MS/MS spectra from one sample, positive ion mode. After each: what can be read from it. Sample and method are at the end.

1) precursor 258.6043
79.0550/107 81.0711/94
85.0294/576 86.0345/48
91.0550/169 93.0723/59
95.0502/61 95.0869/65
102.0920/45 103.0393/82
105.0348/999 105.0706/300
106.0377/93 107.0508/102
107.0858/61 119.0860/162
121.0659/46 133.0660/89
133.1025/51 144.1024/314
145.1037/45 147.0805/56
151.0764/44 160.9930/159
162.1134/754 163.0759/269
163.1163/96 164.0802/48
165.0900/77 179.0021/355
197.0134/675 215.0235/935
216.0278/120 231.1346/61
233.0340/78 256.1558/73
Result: Unassigned. Elutes at 278 s.

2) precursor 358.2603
67.0548/29 69.0706/25
79.0550/20 81.0712/369(C6H9+)
82.0756/24 85.0293/144(C4H5O2+)
93.0709/23 95.0865/804(C7H11+)
96.0904/36 105.0344/155(C7H5O+)
137.1330/999(C10H17+) 138.1367/99
144.1028/154(C7H14NO2+) 145.0506/46(C6H9O4+)
147.1183/30 155.1441/555(C10H19O+)
156.1465/53 163.0765/165(C10H11O2+)
299.1884/58(C16H27O5+) 358.2603/928(precursor)
Result: Likely formula C19H35NO5 ([M+H]+, ion C19H36NO5+). Confidence 0.79. Elutes at 279 s.

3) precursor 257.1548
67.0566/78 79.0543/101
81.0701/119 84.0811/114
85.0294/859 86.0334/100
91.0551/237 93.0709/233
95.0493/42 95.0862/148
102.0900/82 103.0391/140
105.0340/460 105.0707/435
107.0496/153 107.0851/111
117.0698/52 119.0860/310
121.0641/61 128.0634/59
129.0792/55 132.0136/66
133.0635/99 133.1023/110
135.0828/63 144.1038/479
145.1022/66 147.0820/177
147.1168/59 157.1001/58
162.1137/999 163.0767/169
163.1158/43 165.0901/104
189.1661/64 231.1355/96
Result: Small ions: 93.0709 C7H9+, 85.0294 C4H5O2+, 84.0811 C5H10N+. Elutes at 281 s.

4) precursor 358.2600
67.0563/53(C5H7+) 69.0707/35
79.0547/27 81.0710/471(C6H9+)
82.0746/25 83.0863/27
85.0297/115(C4H5O2+) 85.0654/28
93.0719/25 95.0864/999(C7H11+)
96.0904/87 97.1019/36
105.0345/153(C7H5O+) 133.1016/22
137.1330/807(C10H17+) 138.1364/76
144.1028/251(C7H14NO2+) 145.0503/46(C6H9O4+)
155.1440/524(C10H19O+) 156.1485/42
163.0766/186(C10H11O2+) 299.1875/76(C16H27O5+)
358.2591/883(precursor)
Result: Likely formula C19H35NO5 ([M+H]+, ion C19H36NO5+). Confidence 0.79. Elutes at 284 s.

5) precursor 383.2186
70.0666/104(C4H8N+) 81.0693/49(C6H9+)
85.0296/45(C4H5O2+) 95.0870/96(C7H11+)
105.0334/52(C7H5O+) 105.0706/73(C8H9+)
107.0868/55(C8H11+) 109.0657/46(C7H9O+)
109.1010/155(C8H13+) 114.0550/90(C5H8NO2+)
116.0709/999(C5H10NO2+) 117.0731/58
121.1005/46(C9H13+) 127.0887/46(C6H11N2O+)
131.0863/74(C10H11+) 133.1016/65(C10H13+)
145.1012/48(C11H13+) 147.1176/185(C11H15+)
149.0633/56 149.0961/48(C10H13O+)
154.0857/84(C8H12NO2+) 161.1333/40
165.1271/59(C11H17O+) 166.0879/84(C9H12NO2+)
168.1008/78(C9H14NO2+) 173.0920/312(C7H13N2O3+)
175.1103/63(C7H15N2O3+) 180.1029/85(C10H14NO2+)
191.1056/70 193.1233/102(C12H17O2+)
222.1199/42 222.1504/313(C13H20NO2+)
223.1514/57 229.1103/52(C11H17O5+)
250.1444/67(C14H20NO3+) 365.2113/47(C19H29N2O5+)
Result: Likely formula C19H30N2O6 ([M+H]+, ion C19H31N2O6+). Likely class: Carboxylic acids and derivatives. Confidence 0.88. Elutes at 285 s.

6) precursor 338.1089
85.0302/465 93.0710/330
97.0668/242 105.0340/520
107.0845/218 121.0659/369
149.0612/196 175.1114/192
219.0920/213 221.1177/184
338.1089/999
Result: Tentatively Diethylene glycol dibenzoate, O=C(OCCOCCOC(=O)c1ccccc1)c1ccccc1 (C18H18O5, [M+Na]+). The selected precursor is its M+1 isotope peak. Confidence 0.63. Elutes at 286 s.

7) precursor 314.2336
85.0293/145(C4H5O2+) 105.0340/401(C7H5O+)
106.0372/28 128.1445/23
144.1028/31 149.0603/999(C9H9O2+)
150.0632/89 314.2318/30(precursor)
Result: Ion formula probably C17H32NO4+. This scan alone may not settle the call. Confidence 0.89. Elutes at 287 s.

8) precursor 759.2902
213.1622/33(C11H21N2O2+) 227.1253/54(C7H19N2O6+)
253.1396/37(C9H21N2O6+) 287.1480/42
297.1232/280 298.1324/53
299.1390/105 301.1004/70
325.1763/36 337.0996/29
338.1066/38 368.1860/39
431.2344/37 445.2306/61
447.2200/35 449.2547/39
454.2025/30 455.2211/99
456.2264/67 471.1907/500
472.1938/126 473.1523/200
474.1587/37 523.2252/44
583.2568/561 584.2605/234
585.2626/54 625.2644/61
723.2679/30(C39H39N4O10+) 741.2766/205(C39H41N4O11+)
742.2851/130 757.3342/33
757.3867/37 759.2913/999(precursor)
Result: Likely formula C39H42N4O12 ([M+H]+, ion C39H43N4O12+). Likely class: Tetrapyrroles and derivatives. This scan alone may not settle the call. Confidence 0.89. Elutes at 291 s.

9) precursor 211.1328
77.0395/78(C6H5+) 81.0328/35
81.0721/42(C6H9+) 91.0551/47(C7H7+)
95.0494/145(C6H7O+) 105.0337/999(C7H5O+)
105.0706/42(C8H9+) 106.0373/107
107.0497/44(C7H7O+) 109.0659/31
149.0598/443(C9H9O2+) 150.0625/30
155.0406/33 165.0688/31
Result: Ion formula probably C12H19O3+. This scan alone may not settle the call. Confidence 0.77. Elutes at 295 s.

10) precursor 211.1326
77.0391/62(C6H5+) 81.0692/36
83.0504/36 91.0561/52(C7H7+)
95.0495/138(C6H7O+) 105.0337/999(C7H5O+)
106.0368/56 128.0035/34
149.0594/523(C9H9O2+) 150.0644/46
181.0927/36
Result: Likely formula C12H18O3 ([M+H]+, ion C12H19O3+). This scan alone may not settle the call. Confidence 0.73. Elutes at 301 s.

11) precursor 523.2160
93.0713/34(C7H9+) 116.0725/34
117.0707/267(C9H9+) 121.0656/39(C8H9O+)
129.0699/34 131.0843/67
135.0803/55 143.0856/195
145.1015/46(C11H13+) 153.0866/36
157.1002/42 158.1046/36
159.0792/53(C9H12NaO+) 159.1170/60
165.0916/45(C10H13O2+) 183.1171/55
189.1065/42 201.1277/201
213.1233/34 223.1089/66(C14H16NaO+)
233.0777/36(C11H14NaO4+) 241.1333/34
261.1049/34 283.1305/69(C16H20NaO3+)
321.1750/58(C18H25O5+) 343.1514/164(C18H24NaO5+)
344.1565/47 403.1730/373
404.1805/124 463.1938/740(C22H32NaO9+)
464.1971/189 465.1992/49
520.2914/72 521.3018/141
521.3389/135 523.2159/999(precursor)
Result: Likely formula C24H36O11 ([M+Na]+, ion C24H36NaO11+). Confidence 0.89. Elutes at 302 s.

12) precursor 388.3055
85.0290/741(C4H5O2+) 86.0318/34
93.0700/17 95.0866/28
97.1008/16 105.0697/24
107.0862/24 109.1017/38(C8H13+)
121.1008/47(C9H13+) 123.1165/16
135.1172/45(C10H15+) 139.1109/15
144.1018/150(C7H14NO2+) 149.1320/26
157.0497/20 191.1795/85(C14H23+)
209.1899/85(C14H25O+) 311.2212/285(C18H31O4+)
312.2234/40 388.3057/999(precursor)
Result: Tentatively the lipid CAR 14:0;O (C21H41NO5, [M+H]+). Confidence 0.93. Elutes at 305 s.

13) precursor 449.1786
93.0714/26(C7H9+) 105.0291/30
105.0692/29 107.0890/33
109.1012/24 121.0647/37
121.1026/37(C9H13+) 125.0930/33(C6H14NaO+)
131.0873/20(C10H11+) 139.1117/23
149.0240/55(C8H5O3+) 149.0588/123
149.1010/24 151.1134/22(C10H15O+)
163.0711/23 163.1111/26
165.1246/20(C9H18NaO+) 170.1196/22
189.1092/29 203.1266/28(C10H19O4+)
205.1239/24(C13H17O2+) 227.1289/45
229.0679/211 241.1443/25
243.0977/25(C13H16NaO3+) 245.1386/36
247.1358/22(C15H19O3+) 273.1653/21
276.1960/27 291.1566/24(C15H24NaO4+)
308.1890/32 327.1499/23
333.0943/111(C15H18NaO7+) 447.2327/136
447.2838/124 449.1783/999(precursor)
Result: Ion formula probably C21H30NaO9+. This scan alone may not settle the call. Confidence 0.87. Elutes at 306 s.

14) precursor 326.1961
70.0668/237(C4H8N+) 79.0555/110(C6H7+)
81.0702/124(C6H9+) 91.0555/146(C7H7+)
93.0725/49 95.0504/90(C6H7O+)
95.0851/87(C7H11+) 97.0665/148(C6H9O+)
105.0696/185(C8H9+) 107.0857/104(C8H11+)
109.0647/92(C7H9O+) 114.0553/416(C5H8NO2+)
116.0700/999(C5H10NO2+) 117.0725/91
119.0835/143 121.0278/140(C7H5O2+)
121.0998/77 123.0809/61(C8H11O+)
131.0840/51 133.1008/285(C10H13+)
137.0590/147(C8H9O2+) 137.0979/89(C9H13O+)
145.1003/58(C11H13+) 147.1164/394(C11H15+)
151.0732/64 151.1122/105(C10H15O+)
157.0979/52 163.0756/55(C10H11O2+)
165.0535/64(C9H9O3+) 165.1269/273(C11H17O+)
167.1068/59(C10H15O2+) 175.1119/166(C12H15O+)
193.1219/527(C12H17O2+) 280.1910/115(C16H26NO3+)
291.1953/57 308.1837/471(C17H26NO4+)
Result: Likely formula C17H27NO5 ([M+H]+, ion C17H28NO5+). Likely class: Carboxylic acids and derivatives. This scan alone may not settle the call. Confidence 0.87. Elutes at 307 s.

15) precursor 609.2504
95.0481/17 105.0707/31(C8H9+)
129.0689/33 131.0844/23
143.0843/85 144.0943/26
147.0809/27(C10H11O+) 147.1174/19
149.0634/18 161.0965/23
169.1033/35(C13H13+) 183.1151/28
185.1318/39 209.1312/18
213.1234/28 227.1420/259
228.1456/57 249.1216/27
287.1599/36(C16H24NaO3+) 309.1450/74(C18H22NaO3+)
337.1037/47 353.1007/25
369.1652/65(C20H26NaO5+) 370.1702/23
429.1849/144 430.1901/35
489.2092/263 490.2133/62
549.2290/630(C26H38NaO11+) 550.2316/228
551.2366/36 606.2916/19
606.3672/21 607.3064/33
607.3394/45 609.2499/999(precursor)
Result: Likely formula C28H42O13 ([M+Na]+, ion C28H42NaO13+). This scan alone may not settle the call. Confidence 0.90. Elutes at 315 s.

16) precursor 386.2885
79.0552/63(C6H7+) 81.0693/79(C6H9+)
85.0284/347(C4H5O2+) 91.0555/63(C7H7+)
93.0712/139(C7H9+) 95.0483/47(C6H7O+)
95.0865/169(C7H11+) 96.0890/49
105.0347/88(C7H5O+) 105.0702/999(C8H9+)
107.0859/76(C8H11+) 109.1016/217(C8H13+)
111.0808/67(C7H11O+) 119.0897/47
121.0642/282(C8H9O+) 121.1019/102(C9H13+)
123.1146/100 133.1000/47(C10H13+)
141.0900/48(C8H13O2+) 144.1015/177(C7H14NO2+)
145.0490/66(C6H9O4+) 149.0596/181(C9H9O2+)
149.0950/84(C10H13O+) 150.0636/55
151.1102/56 155.1086/43(C9H15O2+)
159.1174/44(C12H15+) 163.1485/300(C12H19+)
179.1814/51(C13H23+) 181.1566/47
189.1671/42 201.1129/118(C10H17O4+)
207.1734/81(C14H23O+) 232.1197/70(C10H18NO5+)
384.2751/301 386.2895/429(precursor)
Result: Tentatively the lipid CAR 14:1;O (C21H39NO5, [M+H]+). This scan alone may not settle the call. Confidence 0.58. Elutes at 317 s.

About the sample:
Species: Homo sapiens
Acquired on: maXis
Preparation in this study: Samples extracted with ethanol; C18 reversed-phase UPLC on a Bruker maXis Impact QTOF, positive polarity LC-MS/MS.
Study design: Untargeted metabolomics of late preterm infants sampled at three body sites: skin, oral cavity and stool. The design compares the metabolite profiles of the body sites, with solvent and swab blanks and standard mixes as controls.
Material: feces
Clinical group: healthy late preterm infant
Method: C18 RP-UPLC maXis Impact positive mode
